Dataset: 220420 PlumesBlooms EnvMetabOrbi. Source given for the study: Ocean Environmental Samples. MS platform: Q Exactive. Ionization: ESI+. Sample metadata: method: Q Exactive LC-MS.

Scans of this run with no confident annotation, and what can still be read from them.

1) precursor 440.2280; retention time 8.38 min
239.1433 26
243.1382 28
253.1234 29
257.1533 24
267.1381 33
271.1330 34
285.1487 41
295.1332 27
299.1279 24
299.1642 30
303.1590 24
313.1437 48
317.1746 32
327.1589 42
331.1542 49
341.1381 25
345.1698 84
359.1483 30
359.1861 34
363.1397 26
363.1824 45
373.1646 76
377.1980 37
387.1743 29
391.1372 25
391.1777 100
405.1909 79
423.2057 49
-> Mass differences fit H2O + NH3 to 405.1909. Fragments: 405.1909 C22H29O7+, 373.1646 C21H25O6+, 345.1698 C20H25O5+, 331.1542 C19H23O5+, 327.1589 C20H23O4+, 313.1437 C19H21O4+. Composition C22H34NO8+; not identified further. Estimated probability 1.00.

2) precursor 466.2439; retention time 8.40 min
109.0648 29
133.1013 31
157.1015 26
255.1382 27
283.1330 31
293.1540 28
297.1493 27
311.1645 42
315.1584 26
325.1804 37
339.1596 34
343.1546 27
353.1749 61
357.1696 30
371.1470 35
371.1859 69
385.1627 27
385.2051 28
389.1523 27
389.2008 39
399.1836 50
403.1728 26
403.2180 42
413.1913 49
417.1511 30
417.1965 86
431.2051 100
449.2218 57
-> Tentative composition C24H36NO8+. A better scan would help confirm this.

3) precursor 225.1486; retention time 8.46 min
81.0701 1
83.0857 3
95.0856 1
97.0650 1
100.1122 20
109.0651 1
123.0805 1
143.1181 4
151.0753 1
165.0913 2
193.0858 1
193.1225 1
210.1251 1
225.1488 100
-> Composition C13H21O3+; not identified further. A better scan would help confirm this.

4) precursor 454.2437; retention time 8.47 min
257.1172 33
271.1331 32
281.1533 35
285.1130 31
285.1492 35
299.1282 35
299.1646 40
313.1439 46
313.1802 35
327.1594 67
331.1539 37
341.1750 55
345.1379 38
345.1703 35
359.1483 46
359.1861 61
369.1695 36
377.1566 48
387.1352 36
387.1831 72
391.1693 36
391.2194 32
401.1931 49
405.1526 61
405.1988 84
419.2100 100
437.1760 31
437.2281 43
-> Fragment formulas: 359.1861 C21H27O5+, 327.1594 C20H23O4+. Composition C23H36NO8+; not identified further.

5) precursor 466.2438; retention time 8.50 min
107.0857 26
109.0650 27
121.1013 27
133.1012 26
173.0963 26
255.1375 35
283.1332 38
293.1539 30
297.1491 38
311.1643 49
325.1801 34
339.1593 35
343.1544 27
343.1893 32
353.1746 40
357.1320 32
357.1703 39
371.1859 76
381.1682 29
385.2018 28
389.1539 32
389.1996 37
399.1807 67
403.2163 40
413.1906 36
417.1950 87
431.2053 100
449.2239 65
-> Assigned ions: 399.1807 C23H27O6+, 371.1859 C22H27O5+. Likely formula C24H32O8 ([M+NH4]+, ion C24H36NO8+).

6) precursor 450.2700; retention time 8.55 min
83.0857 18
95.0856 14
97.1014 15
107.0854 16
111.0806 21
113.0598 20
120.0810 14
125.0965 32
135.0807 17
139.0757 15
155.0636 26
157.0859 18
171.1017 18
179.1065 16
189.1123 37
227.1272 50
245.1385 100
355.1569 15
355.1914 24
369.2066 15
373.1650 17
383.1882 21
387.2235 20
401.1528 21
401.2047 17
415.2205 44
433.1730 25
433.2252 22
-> Fragments: 245.1385 C12H21O5+, 227.1272 C12H19O4+, 189.1123 C9H17O4+. Tentative composition C21H40NO9+. Estimated probability 0.85.

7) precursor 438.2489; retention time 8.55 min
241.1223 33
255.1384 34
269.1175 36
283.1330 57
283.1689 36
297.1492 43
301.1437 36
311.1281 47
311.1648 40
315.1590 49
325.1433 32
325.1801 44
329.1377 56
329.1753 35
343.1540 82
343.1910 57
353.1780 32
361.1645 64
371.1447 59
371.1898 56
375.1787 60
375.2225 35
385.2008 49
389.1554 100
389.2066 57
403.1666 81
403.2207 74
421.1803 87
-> Main product ions: 385.2008 C23H29O5+, 361.1645 C20H25O6+, 343.1910 C21H27O4+, 343.1540 C20H23O5+. Likely formula C23H32O7 ([M+NH4]+, ion C23H36NO7+). Some main peaks are unassigned, so the spectrum may be mixed.

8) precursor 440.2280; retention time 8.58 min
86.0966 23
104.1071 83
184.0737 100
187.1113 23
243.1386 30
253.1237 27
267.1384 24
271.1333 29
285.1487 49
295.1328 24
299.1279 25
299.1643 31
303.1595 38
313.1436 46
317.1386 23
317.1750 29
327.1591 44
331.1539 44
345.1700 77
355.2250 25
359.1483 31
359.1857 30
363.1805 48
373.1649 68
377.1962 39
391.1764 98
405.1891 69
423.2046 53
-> Ranked ion formulas (unconfirmed): C22H34NO8+ 0.84. If C22H34NO8+: peaks explained: 391.1764 C21H27O7+, 373.1649 C21H25O6+, 363.1805 C20H27O6+, 345.1700 C20H25O5+, 327.1591 C20H23O4+, 313.1436 C19H21O4+. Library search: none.

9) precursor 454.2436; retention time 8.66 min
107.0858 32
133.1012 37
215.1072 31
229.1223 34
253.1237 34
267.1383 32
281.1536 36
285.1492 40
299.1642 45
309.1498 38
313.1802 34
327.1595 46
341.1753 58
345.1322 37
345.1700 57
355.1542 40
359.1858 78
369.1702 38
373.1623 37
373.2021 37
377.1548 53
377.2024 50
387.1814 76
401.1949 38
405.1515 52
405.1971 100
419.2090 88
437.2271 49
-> Likely formula C23H32O8 ([M+NH4]+, ion C23H36NO8+).

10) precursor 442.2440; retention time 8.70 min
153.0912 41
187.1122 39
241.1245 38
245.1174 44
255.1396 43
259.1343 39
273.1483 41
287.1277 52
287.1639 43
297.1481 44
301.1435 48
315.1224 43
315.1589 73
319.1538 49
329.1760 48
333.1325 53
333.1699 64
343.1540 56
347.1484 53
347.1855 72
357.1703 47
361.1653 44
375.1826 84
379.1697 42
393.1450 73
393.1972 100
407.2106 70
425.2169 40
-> Mass differences fit NH3 to 425.2169. Fragments: 347.1855 C20H27O5+, 343.1540 C20H23O5+, 333.1699 C19H25O5+, 315.1589 C19H23O4+. Likely formula C22H32O8 ([M+NH4]+, ion C22H36NO8+).

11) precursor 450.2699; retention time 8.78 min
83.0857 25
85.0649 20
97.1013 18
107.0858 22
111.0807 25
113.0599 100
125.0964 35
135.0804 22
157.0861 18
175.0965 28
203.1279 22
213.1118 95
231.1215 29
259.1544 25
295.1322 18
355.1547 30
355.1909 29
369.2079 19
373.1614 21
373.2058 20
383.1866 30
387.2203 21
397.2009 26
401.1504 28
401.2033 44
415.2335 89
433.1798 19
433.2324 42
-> Mass differences fit H2O + NH3 to 415.2335. Assigned ions: 415.2335 C21H35O8+, 213.1118 C11H17O4+, 175.0965 C8H15O4+, 125.0964 C8H13O+, 113.0599 C6H9O2+, 83.0857 C6H11+. Tentative composition C21H40NO9+. Estimated probability 0.54.

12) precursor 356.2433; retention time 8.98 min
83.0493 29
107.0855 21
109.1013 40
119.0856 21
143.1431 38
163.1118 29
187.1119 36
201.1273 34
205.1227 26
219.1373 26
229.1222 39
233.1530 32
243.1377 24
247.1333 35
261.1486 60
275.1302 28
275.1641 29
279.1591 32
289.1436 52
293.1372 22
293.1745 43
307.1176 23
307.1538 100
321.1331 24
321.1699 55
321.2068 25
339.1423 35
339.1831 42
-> Mass differences fit H2O + NH3 to 321.2068. Fragments: 293.1745 C17H25O4+, 261.1486 C16H21O3+, 143.1431 C9H19O+, 109.1013 C8H13+. Tentative composition C19H34NO5+.

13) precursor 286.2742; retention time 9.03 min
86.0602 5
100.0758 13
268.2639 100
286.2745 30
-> Mass differences fit H2O to 268.2639. Main product ions: 268.2639 C17H34NO+, 100.0758 C5H10NO+, 86.0602 C4H8NO+. Likely formula C17H35NO2 ([M+H]+, ion C17H36NO2+). Estimated probability 0.89.

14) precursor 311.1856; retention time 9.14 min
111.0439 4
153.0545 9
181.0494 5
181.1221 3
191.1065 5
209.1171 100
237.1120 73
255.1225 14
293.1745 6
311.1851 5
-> Mass differences fit C4H8 to 255.1225. Assigned ions: 255.1225 C13H19O5+, 237.1120 C13H17O4+, 209.1171 C12H17O3+. Tentative composition C17H27O5+. Estimated probability 0.83.

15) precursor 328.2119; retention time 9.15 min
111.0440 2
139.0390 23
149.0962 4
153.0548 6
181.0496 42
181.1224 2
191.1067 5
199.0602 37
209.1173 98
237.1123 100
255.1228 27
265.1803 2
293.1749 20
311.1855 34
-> Mass differences fit NH3 to 311.1855, H2O + NH3 to 293.1749. Assigned ions: 209.1173 C12H17O3+, 199.0602 C9H11O5+. Likely formula C17H26O5 ([M+NH4]+, ion C17H30NO5+). Estimated probability 0.77.

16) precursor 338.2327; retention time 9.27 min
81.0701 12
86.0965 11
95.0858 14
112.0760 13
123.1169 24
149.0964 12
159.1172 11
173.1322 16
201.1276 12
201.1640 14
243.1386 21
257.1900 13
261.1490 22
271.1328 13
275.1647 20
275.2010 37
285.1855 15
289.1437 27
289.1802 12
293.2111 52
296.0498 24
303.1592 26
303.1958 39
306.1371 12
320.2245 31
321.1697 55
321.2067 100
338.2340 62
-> Mass differences fit NH3 to 321.2067, H2O + NH3 to 303.1958, CH3NO to 293.2111. Main product ions: 321.2067 C19H29O4+, 303.1958 C19H27O3+, 293.2111 C18H29O3+. Likely formula C19H28O4 ([M+NH4]+, ion C19H32NO4+). Estimated probability 0.88.

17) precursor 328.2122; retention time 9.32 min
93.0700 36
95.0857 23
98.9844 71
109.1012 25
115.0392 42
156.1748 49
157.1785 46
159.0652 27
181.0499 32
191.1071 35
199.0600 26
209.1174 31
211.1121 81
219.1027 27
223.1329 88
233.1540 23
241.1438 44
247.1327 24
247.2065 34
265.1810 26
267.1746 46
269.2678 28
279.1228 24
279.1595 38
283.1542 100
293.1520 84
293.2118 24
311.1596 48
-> Mass differences fit C2H7N to 283.1542. Composition C17H30NO5+; not identified further. A better scan would help confirm this. Estimated probability 0.96.

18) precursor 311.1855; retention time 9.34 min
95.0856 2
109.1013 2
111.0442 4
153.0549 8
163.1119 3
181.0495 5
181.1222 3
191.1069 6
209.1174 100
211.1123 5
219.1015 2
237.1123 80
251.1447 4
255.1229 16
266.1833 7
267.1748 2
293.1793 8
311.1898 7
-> Mass differences fit C4H8 to 255.1229. Assigned ions: 255.1229 C13H19O5+, 237.1123 C13H17O4+, 211.1123 C15H15O+, 209.1174 C12H17O3+, 191.1069 C12H15O2+, 153.0549 C8H9O3+. Likely formula C17H26O5 ([M+H]+, ion C17H27O5+). Estimated probability 0.81.

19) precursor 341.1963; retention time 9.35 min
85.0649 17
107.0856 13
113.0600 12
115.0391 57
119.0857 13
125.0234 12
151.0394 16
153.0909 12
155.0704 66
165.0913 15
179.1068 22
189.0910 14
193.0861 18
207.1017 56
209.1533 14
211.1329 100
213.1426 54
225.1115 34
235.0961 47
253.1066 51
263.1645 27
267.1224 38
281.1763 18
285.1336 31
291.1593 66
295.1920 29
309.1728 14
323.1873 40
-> Mass differences fit CH2O2 to 295.1920, C4H8 to 285.1336, C2H4O2 to 281.1763, C5H8O4 to 209.1533. Main product ions: 291.1593 C17H23O4+, 253.1066 C13H17O5+, 211.1329 C12H19O3+, 207.1017 C12H15O3+, 155.0704 C8H11O3+, 115.0391 C5H7O3+. Likely formula C18H28O6 ([M+H]+, ion C18H29O6+). Estimated probability 0.85.
